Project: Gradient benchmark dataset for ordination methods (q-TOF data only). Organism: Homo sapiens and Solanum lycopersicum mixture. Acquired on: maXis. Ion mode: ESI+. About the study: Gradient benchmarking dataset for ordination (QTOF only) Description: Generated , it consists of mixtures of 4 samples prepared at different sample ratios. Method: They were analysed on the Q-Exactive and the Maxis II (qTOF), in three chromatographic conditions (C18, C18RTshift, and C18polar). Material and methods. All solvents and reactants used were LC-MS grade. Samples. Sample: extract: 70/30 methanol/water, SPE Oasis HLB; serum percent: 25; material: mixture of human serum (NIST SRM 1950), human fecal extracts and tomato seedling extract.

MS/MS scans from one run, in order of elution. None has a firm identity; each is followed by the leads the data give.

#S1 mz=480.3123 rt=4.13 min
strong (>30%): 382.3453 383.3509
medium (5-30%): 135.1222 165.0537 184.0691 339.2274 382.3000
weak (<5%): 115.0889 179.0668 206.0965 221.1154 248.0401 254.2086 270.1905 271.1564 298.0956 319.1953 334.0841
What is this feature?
C27H46NO4S+; most likely C27H45NO4S as [M+H]+. No structure assigned. Class: Steroids and steroid derivatives. A better scan would help confirm this. (p = 0.73).
Peaks: 165.0537: C9H9O3+; 206.0965: C15H12N+; 382.3453: C27H44N+

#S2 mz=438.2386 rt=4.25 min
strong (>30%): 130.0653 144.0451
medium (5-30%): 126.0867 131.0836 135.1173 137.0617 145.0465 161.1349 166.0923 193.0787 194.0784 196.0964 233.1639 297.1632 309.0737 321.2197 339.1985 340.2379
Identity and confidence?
By mass alone: 135.1173 C10H15+, 130.0653 C9H8N+. Often a marker: 130.0653 (indole methylene); isomers are possible.

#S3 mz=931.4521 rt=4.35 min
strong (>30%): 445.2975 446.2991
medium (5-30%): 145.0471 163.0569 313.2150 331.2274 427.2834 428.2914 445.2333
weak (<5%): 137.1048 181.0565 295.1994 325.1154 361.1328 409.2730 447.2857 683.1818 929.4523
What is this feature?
Tentative composition C45H71O20+. A better scan would help confirm this.

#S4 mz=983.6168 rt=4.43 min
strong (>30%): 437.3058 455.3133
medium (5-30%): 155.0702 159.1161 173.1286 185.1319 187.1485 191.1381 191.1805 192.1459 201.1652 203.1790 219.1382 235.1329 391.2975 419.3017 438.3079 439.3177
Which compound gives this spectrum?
By mass alone: 159.1161 C12H15+, 155.0702 C8H11O3+.

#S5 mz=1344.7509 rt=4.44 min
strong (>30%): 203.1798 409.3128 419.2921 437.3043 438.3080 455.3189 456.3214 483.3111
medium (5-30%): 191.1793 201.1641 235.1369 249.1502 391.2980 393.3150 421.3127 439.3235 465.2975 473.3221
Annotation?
C72H111O23+; most likely C72H110O23 as [M+H]+. No structure assigned. The selected precursor is its M+1 isotope peak. (p = 0.74)

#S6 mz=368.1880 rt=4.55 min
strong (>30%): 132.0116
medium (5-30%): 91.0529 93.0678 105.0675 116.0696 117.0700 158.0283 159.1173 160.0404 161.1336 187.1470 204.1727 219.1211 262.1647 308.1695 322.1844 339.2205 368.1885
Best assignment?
Losses from the precursor: CH2O2 to 322.1844, C2H4O2 to 308.1695. By mass alone: 117.0700 C9H9+, 116.0696 C5H10NO2+.

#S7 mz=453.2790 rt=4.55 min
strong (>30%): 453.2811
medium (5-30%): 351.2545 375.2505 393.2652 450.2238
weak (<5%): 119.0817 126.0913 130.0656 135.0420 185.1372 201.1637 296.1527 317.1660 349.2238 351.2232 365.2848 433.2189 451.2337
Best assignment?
By mass alone: 130.0656 C9H8N+, 126.0913 C7H12NO+. Often a marker: 130.0656 (indole methylene); isomers are possible.

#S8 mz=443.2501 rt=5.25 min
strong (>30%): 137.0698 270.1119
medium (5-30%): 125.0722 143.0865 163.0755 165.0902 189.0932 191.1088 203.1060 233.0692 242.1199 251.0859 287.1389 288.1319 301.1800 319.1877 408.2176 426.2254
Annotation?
Tentative composition C25H35N2O5+. A better scan would help confirm this. (p = 0.74).
Peaks: 137.0698: C7H9N2O+; 163.0755: C10H11O2+; 165.0902: C10H13O2+; 203.1060: C13H15O2+; 233.0692: C15H9N2O+; 270.1119: C16H16NO3+; 287.1389: C16H19N2O3+; 301.1800: C19H25O3+; 408.2176: C25H30NO4+; 426.2254: C25H32NO5+
